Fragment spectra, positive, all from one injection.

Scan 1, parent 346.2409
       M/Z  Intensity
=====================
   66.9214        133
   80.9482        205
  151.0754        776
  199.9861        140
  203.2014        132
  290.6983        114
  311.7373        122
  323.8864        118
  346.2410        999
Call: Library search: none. Formula candidates: C18H36NO3S+ (36% of fragment height). tR 420 s.

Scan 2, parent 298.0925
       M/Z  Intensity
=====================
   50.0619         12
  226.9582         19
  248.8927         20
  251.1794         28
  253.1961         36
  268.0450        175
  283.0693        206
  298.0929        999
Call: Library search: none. Formula candidates: C13H16NO7+ (54% of fragment height). Top candidate: [M+H]+ of C13H15NO7. tR 426 s.

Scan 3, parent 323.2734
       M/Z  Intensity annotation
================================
   81.0700         63    C6H9+
  135.1176         80  C10H15+
  147.1173        147  C11H15+
  149.1799         70
  166.9016         66
  178.8649         72
  187.1481         76  C14H19+
  213.1641        152  C16H21+
  224.8706         65
  323.2740        999 C24H35+ precursor
Call: Ion formula C24H35+; adduct and structure open. A better scan would help confirm this. Confidence 0.92. tR 397 s.

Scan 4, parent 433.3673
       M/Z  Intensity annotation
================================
   69.0706        310    C5H9+
   71.0860        288   C5H11+
   83.0862        282   C6H11+
   95.0860        154   C7H11+
   97.1015        388   C7H13+
  121.1014        127   C9H13+
  133.1016        152  C10H13+
  215.1796        147  C16H23+
  235.1705        350
  415.3570        999 C28H47O2+
Call: Tentative composition C28H49O3+. Confidence 0.74. tR 420 s.

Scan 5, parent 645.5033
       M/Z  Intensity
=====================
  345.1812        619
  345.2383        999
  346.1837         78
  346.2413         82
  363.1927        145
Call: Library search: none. Formula candidates: C35H69N2O8+ (71% of fragment height). tR 419 s.

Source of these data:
Organism or sample type: Rattus norvegicus
Acquired on: Q Exactive
Preparation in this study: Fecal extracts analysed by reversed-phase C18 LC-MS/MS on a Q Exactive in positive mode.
Setting: normal light-dark cycle
Treatment: control diet
Material: feces
Title: ONR Primary - Rat - fecal
Keywords: ONR, Stool, metabolomics, sleep, GNPS
